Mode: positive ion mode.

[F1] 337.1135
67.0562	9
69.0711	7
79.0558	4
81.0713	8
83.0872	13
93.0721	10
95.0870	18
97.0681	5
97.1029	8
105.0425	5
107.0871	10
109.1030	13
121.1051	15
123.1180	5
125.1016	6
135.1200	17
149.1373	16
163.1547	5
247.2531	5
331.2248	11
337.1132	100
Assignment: Small ions: 163.1547 C6H19N4O+, 123.1180 C9H15+, 109.1030 C8H13+, 107.0871 C8H11+, 97.1029 C7H13+, 95.0870 C7H11+, 93.0721 C7H9+, 83.0872 C6H11+, 81.0713 C6H9+, 79.0558 C6H7+, 69.0711 C5H9+, 67.0562 C5H7+. It comes off at 482 s.

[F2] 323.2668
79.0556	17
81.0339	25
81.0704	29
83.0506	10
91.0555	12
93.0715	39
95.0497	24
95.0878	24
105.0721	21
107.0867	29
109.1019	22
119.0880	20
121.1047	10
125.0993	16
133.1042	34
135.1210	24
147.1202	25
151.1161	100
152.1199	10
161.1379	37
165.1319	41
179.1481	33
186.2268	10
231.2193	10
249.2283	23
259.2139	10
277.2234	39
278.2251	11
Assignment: Losses from the precursor: C2H6O to 277.2234. Small ions: 107.0867 C8H11+, 95.0878 C7H11+, 93.0715 C7H9+, 79.0556 C6H7+. It comes off at 483 s.

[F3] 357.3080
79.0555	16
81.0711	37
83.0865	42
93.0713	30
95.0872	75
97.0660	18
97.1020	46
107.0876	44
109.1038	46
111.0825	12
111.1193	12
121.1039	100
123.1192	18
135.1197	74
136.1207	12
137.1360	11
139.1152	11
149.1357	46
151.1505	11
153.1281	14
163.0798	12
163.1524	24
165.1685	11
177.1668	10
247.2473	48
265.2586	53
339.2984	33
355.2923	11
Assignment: Losses from the precursor: H2O to 339.2984. Small ions: 151.1505 C11H19+, 123.1192 C9H15+, 107.0876 C8H11+, 97.1020 C7H13+, 95.0872 C7H11+, 93.0713 C7H9+, 83.0865 C6H11+, 81.0711 C6H9+, 79.0555 C6H7+. It comes off at 489 s.

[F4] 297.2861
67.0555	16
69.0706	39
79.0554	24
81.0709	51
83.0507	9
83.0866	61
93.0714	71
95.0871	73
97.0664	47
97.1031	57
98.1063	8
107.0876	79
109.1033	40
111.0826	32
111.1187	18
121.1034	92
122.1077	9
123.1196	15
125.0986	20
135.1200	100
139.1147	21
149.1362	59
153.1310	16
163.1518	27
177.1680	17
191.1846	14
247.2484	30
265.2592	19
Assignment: Losses from the precursor: CH4O to 265.2592. Small ions: 97.1031 C7H13+, 95.0871 C7H11+, 93.0714 C7H9+, 83.0866 C6H11+, 81.0709 C6H9+, 79.0554 C6H7+, 69.0706 C5H9+, 67.0555 C5H7+. It comes off at 490 s.

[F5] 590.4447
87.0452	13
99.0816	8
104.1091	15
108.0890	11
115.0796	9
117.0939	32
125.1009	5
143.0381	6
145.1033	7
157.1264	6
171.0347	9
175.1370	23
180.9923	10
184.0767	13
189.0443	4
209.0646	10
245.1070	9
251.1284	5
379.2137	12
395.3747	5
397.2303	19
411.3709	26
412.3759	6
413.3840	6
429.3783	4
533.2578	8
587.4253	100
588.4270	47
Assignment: Small ions: 104.1091 C5H14NO+, 87.0452 C4H7O2+. It comes off at 503 s.

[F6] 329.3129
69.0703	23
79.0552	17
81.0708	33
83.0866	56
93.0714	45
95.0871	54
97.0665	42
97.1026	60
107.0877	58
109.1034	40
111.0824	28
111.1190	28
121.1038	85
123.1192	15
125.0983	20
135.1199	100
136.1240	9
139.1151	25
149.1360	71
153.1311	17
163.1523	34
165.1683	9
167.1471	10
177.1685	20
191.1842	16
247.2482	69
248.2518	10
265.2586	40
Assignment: Small ions: 125.0983 C8H13O+, 123.1192 C9H15+, 111.1190 C8H15+, 109.1034 C8H13+, 107.0877 C8H11+, 97.1026 C7H13+, 95.0871 C7H11+, 93.0714 C7H9+, 83.0866 C6H11+, 81.0708 C6H9+, 79.0552 C6H7+, 69.0703 C5H9+. It comes off at 508 s.

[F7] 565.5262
81.0702	5 "C6H9+"
83.0856	9 "C6H11+"
95.0863	12 "C7H11+"
97.1022	10 "C7H13+"
107.0867	6 "C8H11+"
109.1023	10 "C8H13+"
111.1181	8 "C8H15+"
121.1031	16 "C9H13+"
123.1188	7 "C9H15+"
135.1191	20 "C10H15+"
139.1136	13 "C9H15O+"
149.1346	16 "C11H17+"
153.1307	13
163.1511	13
165.1662	5 "C12H21+"
167.1459	9
177.1671	8
181.1621	8
191.1829	5
195.1783	7
209.1945	5
247.2462	35 "C18H31+"
248.2489	9
265.2572	100
266.2613	19
283.2679	13 "C18H35O2+"
309.2845	9
529.5045	13 "C36H65O2+ (loss of 2 H2O)"
Assignment: Composition C36H69O4+; not identified further. Likely class: Fatty Acyls. Confidence 1.00. It comes off at 512 s.

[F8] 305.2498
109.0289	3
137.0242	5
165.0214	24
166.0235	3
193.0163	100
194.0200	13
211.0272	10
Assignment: Tentative composition C18H34NaO2+. Another ion of the same compound would help confirm this. Much of the strong signal is not assigned to this ion. It comes off at 513 s.

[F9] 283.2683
67.0548	16 "C5H7+"
69.0703	32 "C5H9+"
79.0558	16 "C6H7+"
81.0711	25 "C6H9+"
83.0862	63 "C6H11+"
85.1029	14 "C6H13+"
88.0775	15
93.0705	85 "C7H9+"
95.0873	69 "C7H11+"
97.0663	59 "C6H9O+"
97.1013	50 "C7H13+"
107.0864	82 "C8H11+"
109.1024	31 "C8H13+"
111.0822	27 "C7H11O+"
111.1165	13 "C8H15+"
115.0766	14 "C6H11O2+"
121.1033	69 "C9H13+"
125.0976	19 "C8H13O+"
135.1189	100 "C10H15+"
139.1134	26 "C9H15O+"
149.1341	66 "C11H17+"
153.1289	11 "C10H17O+"
163.1521	47
177.1671	31
191.1844	15
205.1987	20
226.0986	16
247.2480	34
Assignment: Likely formula C18H34O2 ([M+H]+, ion C18H35O2+). Confidence 0.85. It comes off at 515 s.

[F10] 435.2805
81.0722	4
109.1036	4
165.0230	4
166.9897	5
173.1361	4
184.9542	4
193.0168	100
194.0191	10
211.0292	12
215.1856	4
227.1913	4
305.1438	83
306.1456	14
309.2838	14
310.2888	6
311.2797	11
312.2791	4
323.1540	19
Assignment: Tentative composition C25H39O6+. This scan alone may not settle the call. Much of the strong signal is not assigned to this ion. It comes off at 515 s.

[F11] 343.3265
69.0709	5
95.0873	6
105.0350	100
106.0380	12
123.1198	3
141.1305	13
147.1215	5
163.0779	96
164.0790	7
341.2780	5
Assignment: Composition C21H43O3+; not identified further. Much of the strong signal is not assigned to this ion. It comes off at 516 s.

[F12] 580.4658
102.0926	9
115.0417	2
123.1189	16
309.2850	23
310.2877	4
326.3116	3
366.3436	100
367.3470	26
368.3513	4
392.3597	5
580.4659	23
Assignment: Tentative composition C34H62NO6+. Much of the strong signal is not assigned to this ion. It comes off at 519 s.

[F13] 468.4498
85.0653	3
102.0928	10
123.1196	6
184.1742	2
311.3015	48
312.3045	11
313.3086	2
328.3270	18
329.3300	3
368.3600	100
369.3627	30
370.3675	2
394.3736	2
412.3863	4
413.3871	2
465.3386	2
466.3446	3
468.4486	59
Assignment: Tentative composition C29H58NO3+. Much of the strong signal is not assigned to this ion. It comes off at 521 s.

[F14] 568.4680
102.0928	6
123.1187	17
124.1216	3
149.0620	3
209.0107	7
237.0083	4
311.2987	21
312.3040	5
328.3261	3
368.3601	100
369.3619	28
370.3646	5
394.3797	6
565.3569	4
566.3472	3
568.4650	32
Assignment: Tentative composition C33H62NO6+. Much of the strong signal is not assigned to this ion. It comes off at 523 s.

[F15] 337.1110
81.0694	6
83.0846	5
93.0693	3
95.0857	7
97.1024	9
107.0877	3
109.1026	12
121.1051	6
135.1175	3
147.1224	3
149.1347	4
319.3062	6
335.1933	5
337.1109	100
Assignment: Small ions: 149.1347 C11H17+, 109.1026 C8H13+, 107.0877 C8H11+, 97.1024 C7H13+, 83.0846 C6H11+. Candidate ion formulas, none certain: C20H17O5+ 0.33; C17H21O5S+ 0.26; C11H22NaO10+ 0.09. It comes off at 524 s.

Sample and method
Organism or sample type: Homo sapiens
MS platform: maXis
Study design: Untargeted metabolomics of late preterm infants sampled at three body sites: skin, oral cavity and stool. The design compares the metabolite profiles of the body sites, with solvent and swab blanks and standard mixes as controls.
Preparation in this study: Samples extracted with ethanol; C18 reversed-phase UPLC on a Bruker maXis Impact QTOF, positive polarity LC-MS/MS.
Method: C18 RP-UPLC maXis Impact positive mode
Material: feces
Clinical group: healthy late preterm infant
Repository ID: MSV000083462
